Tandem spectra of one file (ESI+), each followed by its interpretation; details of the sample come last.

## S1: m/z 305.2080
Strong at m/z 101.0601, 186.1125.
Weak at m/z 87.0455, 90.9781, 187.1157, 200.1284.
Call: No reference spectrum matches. Formula candidates: C14H29N2O5+ (51% of fragment height). Fragments with one fitting formula: 101.0601 C5H9O2+. Retention 178 s.

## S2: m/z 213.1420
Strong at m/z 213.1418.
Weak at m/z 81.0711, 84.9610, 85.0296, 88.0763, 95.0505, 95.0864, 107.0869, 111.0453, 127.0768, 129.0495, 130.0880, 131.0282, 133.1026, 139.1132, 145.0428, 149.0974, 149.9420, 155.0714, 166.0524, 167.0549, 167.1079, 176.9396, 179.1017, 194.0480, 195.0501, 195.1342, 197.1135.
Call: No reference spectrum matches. Formula: undetermined. Fragments with one fitting formula: 95.0864 C7H11+. Retention 184 s.

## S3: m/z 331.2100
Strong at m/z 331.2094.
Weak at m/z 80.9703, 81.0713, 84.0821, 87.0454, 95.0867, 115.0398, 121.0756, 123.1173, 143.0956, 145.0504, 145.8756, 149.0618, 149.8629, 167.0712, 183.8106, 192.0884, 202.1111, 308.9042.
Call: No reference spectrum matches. Formula: undetermined. Fragments with one fitting formula: 123.1173 C9H15+, 121.0756 C7H9N2+, 115.0398 C5H7O3+. Retention 173 s.

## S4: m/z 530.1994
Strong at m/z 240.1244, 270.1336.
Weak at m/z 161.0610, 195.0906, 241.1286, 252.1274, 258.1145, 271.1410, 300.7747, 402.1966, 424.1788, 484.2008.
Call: Tentative composition C25H33NNaO10+. Another ion of the same compound would help confirm this. Retention 175 s.
Annotated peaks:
  424.1788: C24H26NO6+ (CH7NaO4 lost)
  270.1336: C13H20NO5+
  240.1244: C12H18NO4+
  161.0610: C10H9O2+

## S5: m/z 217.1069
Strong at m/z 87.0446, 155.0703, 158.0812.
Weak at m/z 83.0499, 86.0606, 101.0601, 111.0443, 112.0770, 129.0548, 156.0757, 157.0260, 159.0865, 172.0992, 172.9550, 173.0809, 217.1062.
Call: Tentative composition C10H17O5+. May be an in-source fragment. Retention 189 s.

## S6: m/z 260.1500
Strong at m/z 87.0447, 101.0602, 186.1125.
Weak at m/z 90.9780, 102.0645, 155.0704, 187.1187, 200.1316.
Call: Tentative composition C12H22NO5+. Another ion of the same compound would help confirm this. Retention 179 s.
Annotated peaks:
  186.1125: C9H16NO3+ (C3H6O2 lost)
  155.0704: C8H11O3+ (C4H11NO2 lost)
  101.0602: C5H9O2+ (C7H13NO3 lost)
  87.0447: C4H7O2+ (C8H15NO3 lost)

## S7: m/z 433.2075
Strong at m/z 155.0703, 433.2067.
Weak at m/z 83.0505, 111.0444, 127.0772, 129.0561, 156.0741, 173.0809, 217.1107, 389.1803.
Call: Tentatively Lactone G (AA-DEG), O=C1CCCCC(=O)OCCOCCO1 (C10H16O5, [2M+H]+). Another ion of the same compound would help confirm this. Retention 172 s.
Annotated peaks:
  433.2067: C20H33O10+ (precursor)
  389.1803: C18H29O9+ (C2H4O lost)
  173.0809: C8H13O4+
  155.0703: C8H11O3+
  111.0444: C6H7O2+

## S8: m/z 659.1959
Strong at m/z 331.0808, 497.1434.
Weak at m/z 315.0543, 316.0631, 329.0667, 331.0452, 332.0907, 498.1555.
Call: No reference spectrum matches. Formula candidates: C24H39N2O17S+ (90% of fragment height). Precursor loses C6H10O5 to 497.1434. Retention 192 s.

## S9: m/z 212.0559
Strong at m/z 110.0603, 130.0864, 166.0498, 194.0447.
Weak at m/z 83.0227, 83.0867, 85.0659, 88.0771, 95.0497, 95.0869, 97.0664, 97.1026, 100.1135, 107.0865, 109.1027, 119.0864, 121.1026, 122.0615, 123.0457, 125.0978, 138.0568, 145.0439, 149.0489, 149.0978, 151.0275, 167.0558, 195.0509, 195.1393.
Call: Tentatively DIMBOA, COc1ccc2c(c1)OC(O)C(=O)N2O (C9H9NO5, [M+H]+). Likely class: Benzoxazines. Retention 175 s.
Annotated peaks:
  194.0447: C9H8NO4+ (H2O lost)
  166.0498: C8H8NO3+ (CH2O2 lost)
  110.0603: C6H8NO+ (C3H2O4 lost)
  95.0497: C6H7O+ (C3H3NO4 lost)
Possible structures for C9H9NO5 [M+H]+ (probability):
  DIMBOA, COc1ccc2c(c1)OC(O)C(=O)N2O: 0.64
  N-hydroxy-N-(2-hydroxy-4-methoxyphenyl)-2-oxoacetamide, COc1ccc(N(O)C(=O)C=O)c(O)c1: 0.05
  4-hydroxy-7-methoxy-4-oxido-1,4-benzoxazin-4-ium-2-ol, COc1ccc2c(c1)OC(O)=C[N+]2([O-])O: 0.04
  something else: 0.27

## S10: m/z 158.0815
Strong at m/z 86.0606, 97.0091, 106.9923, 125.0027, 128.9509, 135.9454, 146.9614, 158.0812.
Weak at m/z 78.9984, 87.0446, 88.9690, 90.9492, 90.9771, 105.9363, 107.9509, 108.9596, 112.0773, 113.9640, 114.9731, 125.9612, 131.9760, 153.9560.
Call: The ion is C7H12NO3+. Another ion of the same compound would help confirm this. Much of the strong signal is not assigned to this ion. Retention 188 s.

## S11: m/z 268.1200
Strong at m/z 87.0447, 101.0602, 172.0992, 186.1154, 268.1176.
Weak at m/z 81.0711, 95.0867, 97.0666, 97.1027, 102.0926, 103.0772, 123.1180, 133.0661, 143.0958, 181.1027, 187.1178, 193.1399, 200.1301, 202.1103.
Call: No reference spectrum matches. Formula: undetermined. Fragments with one fitting formula: 101.0602 C5H9O2+, 87.0447 C4H7O2+. Retention 174 s.

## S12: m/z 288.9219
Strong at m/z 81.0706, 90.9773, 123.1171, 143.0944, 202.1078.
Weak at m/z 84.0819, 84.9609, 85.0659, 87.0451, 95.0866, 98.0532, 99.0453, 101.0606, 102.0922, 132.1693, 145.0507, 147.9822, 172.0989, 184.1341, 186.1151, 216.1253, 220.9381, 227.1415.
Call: Reads as inorganic or metal-containing ion. A better scan would help confirm this. Retention 189 s.

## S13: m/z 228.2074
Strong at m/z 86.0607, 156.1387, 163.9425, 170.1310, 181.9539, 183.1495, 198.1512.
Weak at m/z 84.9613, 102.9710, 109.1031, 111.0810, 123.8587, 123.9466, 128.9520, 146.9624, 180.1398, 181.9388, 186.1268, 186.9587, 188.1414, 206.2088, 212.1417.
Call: Tentative composition C12H26N3O+. A better scan would help confirm this. Retention 169 s.

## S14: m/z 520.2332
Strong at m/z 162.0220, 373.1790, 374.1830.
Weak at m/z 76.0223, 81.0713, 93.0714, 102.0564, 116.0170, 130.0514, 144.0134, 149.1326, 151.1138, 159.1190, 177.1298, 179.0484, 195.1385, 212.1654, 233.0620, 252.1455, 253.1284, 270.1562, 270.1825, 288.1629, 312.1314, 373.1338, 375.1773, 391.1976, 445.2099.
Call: C22H38N3O9S+; most likely C22H37N3O9S as [M+H]+. No structure assigned. Likely class: Carboxylic acids and derivatives. Retention 171 s.
Annotated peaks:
  391.1976: C18H31O9+ (C4H7N3S lost)
  375.1773: C16H27N2O8+ (C6H11NOS lost)
  373.1790: C17H29N2O5S+ (C5H9NO4 lost)
  373.1338: C17H25O7S+ (C5H13N3O2 lost)
  312.1314: C11H22NO9+
  288.1629: C14H26NO3S+
  270.1825: C13H24N3O3+
  270.1562: C10H24NO7+
  253.1284: C10H21O7+
  252.1455: C10H22NO6+
  233.0620: C4H13N2O9+
  212.1654: C12H22NO2+
  195.1385: C12H19O2+
  179.0484: C5H11N2O3S+
  162.0220: C5H8NO3S+
  149.1326: C11H17+
  144.0134: CH6NO7+
  116.0170: C4H6NOS+
  76.0223: C2H6NS+

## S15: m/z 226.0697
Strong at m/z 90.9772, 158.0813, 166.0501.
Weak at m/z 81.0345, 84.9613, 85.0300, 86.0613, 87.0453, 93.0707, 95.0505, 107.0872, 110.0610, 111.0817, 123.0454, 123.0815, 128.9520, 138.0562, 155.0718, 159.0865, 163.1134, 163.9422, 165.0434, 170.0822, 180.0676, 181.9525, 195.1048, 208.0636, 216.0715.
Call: Tentative composition C10H12NO5+. Retention 167 s.
Annotated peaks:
  170.0822: C8H12NO3+ (C2O2 lost)
  166.0501: C8H8NO3+ (C2H4O2 lost)
  165.0434: C8H7NO3+•
  138.0562: C7H8NO2+ (C3H4O3 lost)
  123.0454: C7H7O2+ (C3H5NO3 lost)
  110.0610: C6H8NO+ (C4H4O4 lost)
  93.0707: C7H9+ (C3H3NO5 lost)

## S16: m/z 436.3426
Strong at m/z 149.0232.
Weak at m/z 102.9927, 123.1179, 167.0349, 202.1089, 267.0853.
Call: C26H46NO4+; most likely C26H42O4 as [M+NH4]+. No structure assigned. Likely class: Benzene and substituted derivatives. Retention 190 s.
Annotated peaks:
  202.1089: C9H16NO4+
  167.0349: C8H7O4+
  149.0232: C8H5O3+
  123.1179: C9H15+
Possible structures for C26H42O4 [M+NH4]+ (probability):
  Dinonyl phthalate, CCCCCCCCCOC(=O)c1ccccc1C(=O)OCCCCCCCCC: 0.10
  dinonan-2-yl benzene-1,3-dicarboxylate, CCCCCCCC(C)OC(=O)c1cccc(C(=O)OC(C)CCCCCCC)c1: 0.03
  Di(2,6-dimethyl-4-heptyl) phthalate, CC(C)CC(CC(C)C)OC(=O)c1ccccc1C(=O)OC(CC(C)C)CC(C)C: 0.03
  something else: 0.84

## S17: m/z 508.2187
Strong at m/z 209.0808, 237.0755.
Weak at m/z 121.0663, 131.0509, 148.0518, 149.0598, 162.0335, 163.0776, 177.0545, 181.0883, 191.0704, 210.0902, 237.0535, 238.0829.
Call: C25H34NO10+; most likely C25H30O10 as [M+NH4]+. No structure assigned. Retention 176 s.
Annotated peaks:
  237.0755: C12H13O5+
  209.0808: C11H13O4+
  191.0704: C11H11O3+
  177.0545: C10H9O3+
  149.0598: C9H9O2+
  148.0518: C9H8O2+•

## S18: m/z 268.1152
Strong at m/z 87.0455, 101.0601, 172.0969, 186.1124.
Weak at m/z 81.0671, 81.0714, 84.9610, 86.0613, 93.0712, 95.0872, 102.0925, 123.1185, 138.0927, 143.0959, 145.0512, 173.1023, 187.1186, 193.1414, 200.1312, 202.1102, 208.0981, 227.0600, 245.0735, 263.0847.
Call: C11H19NNaO5+; most likely C11H19NO5 as [M+Na]+. No structure assigned. Likely class: Carboxylic acids and derivatives. Another ion of the same compound would help confirm this. Retention 165 s.
Annotated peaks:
  186.1124: C9H16NO3+ (C2H3NaO2 lost)
  172.0969: C8H14NO3+ (C3H5NaO2 lost)
  138.0927: C8H12NO+ (C3H7NaO4 lost)
  102.0925: C5H12NO+ (C6H7NaO4 lost)
  101.0601: C5H9O2+ (C6H10NNaO3 lost)

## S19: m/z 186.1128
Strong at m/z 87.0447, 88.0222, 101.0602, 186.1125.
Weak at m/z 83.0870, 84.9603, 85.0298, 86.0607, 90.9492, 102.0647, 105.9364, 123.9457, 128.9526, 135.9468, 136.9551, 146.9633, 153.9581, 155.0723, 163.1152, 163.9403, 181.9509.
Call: Tentative composition C9H16NO3+. Retention 168 s.
Annotated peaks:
  186.1125: C9H16NO3+ (precursor)
  101.0602: C5H9O2+ (C4H7NO lost)
  87.0447: C4H7O2+ (C5H9NO lost)
  86.0607: C4H8NO+ (C5H8O2 lost)

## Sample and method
Species: Zea mays
Instrument: Q-Exactive
Health: healthy
Method: Q-Exactive LC-MS/MS
Title: 3D-Maize I
Repository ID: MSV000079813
